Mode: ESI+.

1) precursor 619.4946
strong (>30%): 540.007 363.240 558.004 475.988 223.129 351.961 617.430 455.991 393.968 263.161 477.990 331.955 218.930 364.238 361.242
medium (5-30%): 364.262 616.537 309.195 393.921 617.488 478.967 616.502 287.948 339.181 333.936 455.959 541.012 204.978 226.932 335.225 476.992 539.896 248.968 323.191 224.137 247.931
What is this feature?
Tentative composition C38H67O6+. This scan alone may not settle the call. Some main peaks are unassigned, so the spectrum may be mixed. Elutes at 9.2 min.

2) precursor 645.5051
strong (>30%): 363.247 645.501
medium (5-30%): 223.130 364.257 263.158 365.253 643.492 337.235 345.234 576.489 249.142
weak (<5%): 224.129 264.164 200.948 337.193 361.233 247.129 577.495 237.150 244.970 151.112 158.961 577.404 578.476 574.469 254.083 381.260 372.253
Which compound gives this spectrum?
Tentative composition C38H70NaO6+. Confidence 0.76. Elutes at 9.1 min.
Annotated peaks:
  m/z 249.142 C13H22NaO3+
  m/z 263.158 C14H24NaO3+
  m/z 645.501 C38H70NaO6+ (precursor)

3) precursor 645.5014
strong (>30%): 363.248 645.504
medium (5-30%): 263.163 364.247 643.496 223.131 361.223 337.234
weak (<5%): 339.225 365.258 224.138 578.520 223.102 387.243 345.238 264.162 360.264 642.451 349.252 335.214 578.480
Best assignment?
Tentative composition C38H70NaO6+. Confidence 0.76. Elutes at 9.1 min.

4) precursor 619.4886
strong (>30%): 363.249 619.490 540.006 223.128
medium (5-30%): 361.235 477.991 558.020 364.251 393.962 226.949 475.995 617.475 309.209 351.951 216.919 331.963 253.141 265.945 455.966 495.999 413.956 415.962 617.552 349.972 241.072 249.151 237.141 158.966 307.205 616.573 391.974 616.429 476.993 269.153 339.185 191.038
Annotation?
Tentative composition C38H67O6+. This scan alone may not settle the call. Some main peaks are unassigned, so the spectrum may be mixed. Elutes at 9.1 min.

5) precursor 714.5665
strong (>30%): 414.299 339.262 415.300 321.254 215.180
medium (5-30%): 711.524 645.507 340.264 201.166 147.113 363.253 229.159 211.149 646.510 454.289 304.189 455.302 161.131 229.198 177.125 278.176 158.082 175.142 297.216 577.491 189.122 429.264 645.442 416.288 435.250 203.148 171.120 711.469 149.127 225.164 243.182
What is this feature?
Ion C44H76NO6+, likely [M+H]+ of C44H75NO6; structure open. Likely class: Steroids and steroid derivatives. Confidence 0.89. Elutes at 9.1 min.
Annotated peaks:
  m/z 161.131 C12H17+
  m/z 177.125 C12H17O+
  m/z 211.149 C16H19+
  m/z 215.180 C16H23+
  m/z 225.164 C17H21+
  m/z 229.159 C16H21O+
  m/z 278.176 C16H24NO3+
  m/z 297.216 C21H29O+
  m/z 304.189 C18H26NO3+
  m/z 321.254 C24H33+
  m/z 363.253 C22H35O4+
  m/z 414.299 C26H40NO3+
  m/z 429.264 C26H37O5+
  m/z 577.491 C40H65O2+
  m/z 645.507 C40H69O6+ loss of C4H7N
  m/z 646.510 C43H68NO3+ loss of CH8O3
Chance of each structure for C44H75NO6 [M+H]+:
  CCCCCCCCC=CCCCCCCCC(=O)OC1CCC2(C)C(CCC3C2CC(O)C2(C)C(C(C)CCC(=O)NCC(=O)O)CCC32)C1 (in silico): 0.14
  none of these: 0.86

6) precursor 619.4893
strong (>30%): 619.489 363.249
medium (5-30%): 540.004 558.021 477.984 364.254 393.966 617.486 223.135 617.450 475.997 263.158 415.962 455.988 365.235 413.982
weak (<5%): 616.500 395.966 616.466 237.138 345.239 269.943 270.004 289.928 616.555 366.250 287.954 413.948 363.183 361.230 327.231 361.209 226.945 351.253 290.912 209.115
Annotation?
Tentative composition C38H67O6+. Elutes at 9.2 min.

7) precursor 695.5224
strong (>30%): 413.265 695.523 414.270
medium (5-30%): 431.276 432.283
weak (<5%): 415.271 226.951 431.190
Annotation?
[M+Na]+ of C42H72O6; probably CCCCCCCCC=CCCCCCCCC(=O)OC1CCC2(C)C(C1)CC(O)C1C2CC(O)C2(C)C(C(C)CCC(=O)O)CCC12 or a near isomer. Likely class: Steroids and steroid derivatives. Confidence 0.82. Elutes at 8.9 min.
Chance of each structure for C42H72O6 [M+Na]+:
  CCCCCCCCC=CCCCCCCCC(=O)OC1CCC2(C)C(C1)CC(O)C1C2CC(O)C2(C)C(C(C)CCC(=O)O)CCC12: 0.47
  none of these: 0.53

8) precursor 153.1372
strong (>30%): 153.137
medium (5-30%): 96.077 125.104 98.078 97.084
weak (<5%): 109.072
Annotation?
Ion formula C9H17N2+; adduct and structure open. Elutes at 8.9 min.

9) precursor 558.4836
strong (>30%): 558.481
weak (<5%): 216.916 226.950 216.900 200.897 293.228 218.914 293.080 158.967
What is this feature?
Tentative composition C36H64NO3+. This scan alone may not settle the call. Elutes at 9.0 min.

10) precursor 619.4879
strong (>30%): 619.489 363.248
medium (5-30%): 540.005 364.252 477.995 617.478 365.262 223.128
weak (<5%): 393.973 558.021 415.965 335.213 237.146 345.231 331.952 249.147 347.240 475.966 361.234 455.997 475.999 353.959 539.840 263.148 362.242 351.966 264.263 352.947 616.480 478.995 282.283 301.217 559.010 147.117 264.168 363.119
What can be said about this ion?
Tentative composition C38H67O6+. This scan alone may not settle the call. Elutes at 9.2 min.

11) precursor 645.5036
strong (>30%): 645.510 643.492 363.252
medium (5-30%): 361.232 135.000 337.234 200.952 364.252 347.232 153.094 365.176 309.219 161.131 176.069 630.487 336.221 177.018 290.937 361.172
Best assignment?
Tentative composition C38H70NaO6+. This scan alone may not settle the call. Confidence 0.74. Elutes at 9.0 min.
Annotated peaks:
  m/z 361.232 C20H34NaO4+
  m/z 645.510 C38H70NaO6+ (precursor)

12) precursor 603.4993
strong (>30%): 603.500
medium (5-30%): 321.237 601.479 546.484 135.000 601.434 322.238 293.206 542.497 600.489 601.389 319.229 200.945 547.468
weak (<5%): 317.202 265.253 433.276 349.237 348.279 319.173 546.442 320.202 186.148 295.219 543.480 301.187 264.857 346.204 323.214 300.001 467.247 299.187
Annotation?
Tentative composition C36H68NaO5+. This scan alone may not settle the call. Elutes at 9.2 min.

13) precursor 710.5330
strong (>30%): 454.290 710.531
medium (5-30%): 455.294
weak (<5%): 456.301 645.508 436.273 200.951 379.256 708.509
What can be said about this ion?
[M+Na]+ of C42H73NO6; a weak lead is CCCCCCCCCCCCCCCC(=O)OC1CCC2(C)C(CCC3C2CC(O)C2(C)C(C(C)CCC(=O)NCC(=O)O)CCC32)C1 or something close to it. Confidence 0.51. Elutes at 9.0 min.
Annotated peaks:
  m/z 454.290 C26H41NNaO4+
  m/z 456.301 C26H43NNaO4+
  m/z 710.531 C42H73NNaO6+ (precursor)
Chance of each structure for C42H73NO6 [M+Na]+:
  CCCCCCCCCCCCCCCC(=O)OC1CCC2(C)C(CCC3C2CC(O)C2(C)C(C(C)CCC(=O)NCC(=O)O)CCC32)C1: 0.39
  CCCCCCCCCCCCCCCC(=O)OC1CC2C(CCC3CC(O)CCC32C)C2CCC(C(C)CCC(=O)NCC(=O)O)C12C (in silico): 0.04
  CCCCCCCCCCCCCCCC(=O)OC1CC2CC(O)CCC2(C)C2CCC3(C)C(C(C)CCC(=O)NCC(=O)O)CCC3C12 (in silico): 0.04
  none of these: 0.53

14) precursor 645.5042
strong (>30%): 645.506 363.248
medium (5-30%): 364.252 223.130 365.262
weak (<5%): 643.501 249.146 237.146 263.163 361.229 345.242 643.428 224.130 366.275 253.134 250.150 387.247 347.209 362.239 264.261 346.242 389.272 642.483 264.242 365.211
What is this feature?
Tentative composition C38H70NaO6+. Confidence 0.76. Elutes at 9.3 min.
Annotated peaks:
  m/z 345.242 C22H33O3+
  m/z 361.229 C20H34NaO4+
  m/z 365.262 C20H38NaO4+
  m/z 645.506 C38H70NaO6+ (precursor)

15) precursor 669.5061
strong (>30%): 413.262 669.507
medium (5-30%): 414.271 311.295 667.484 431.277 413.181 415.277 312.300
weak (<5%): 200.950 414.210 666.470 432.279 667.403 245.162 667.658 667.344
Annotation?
Ion C40H70NaO6+, likely [M+Na]+ of C40H70O6; structure open. Likely class: Steroids and steroid derivatives. Confidence 0.76. Elutes at 8.9 min.
Annotated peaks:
  m/z 311.295 C20H39O2+
  m/z 413.262 C24H38NaO4+
  m/z 669.507 C40H70NaO6+ (precursor)
Chance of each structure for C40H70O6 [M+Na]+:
  CCCCCCCCCCCCCCCC(=O)OC1CCC2(C)C(C1)CC(O)C1C2CC(O)C2(C)C(C(C)CCC(=O)O)CCC12: 0.41
  none of these: 0.59

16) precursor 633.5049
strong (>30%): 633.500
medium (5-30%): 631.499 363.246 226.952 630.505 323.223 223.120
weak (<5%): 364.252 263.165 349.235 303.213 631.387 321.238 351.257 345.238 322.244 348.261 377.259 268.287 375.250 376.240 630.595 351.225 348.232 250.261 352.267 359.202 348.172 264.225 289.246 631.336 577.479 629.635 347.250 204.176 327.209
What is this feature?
Ion formula C37H70NaO6+; adduct and structure open. This scan alone may not settle the call. Elutes at 9.2 min.

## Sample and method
Source given for the study: animalia
MS platform: maXis
Preparation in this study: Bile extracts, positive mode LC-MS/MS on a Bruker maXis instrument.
Material: bile
Method: positive mode LC-MS/MS, maXis
Data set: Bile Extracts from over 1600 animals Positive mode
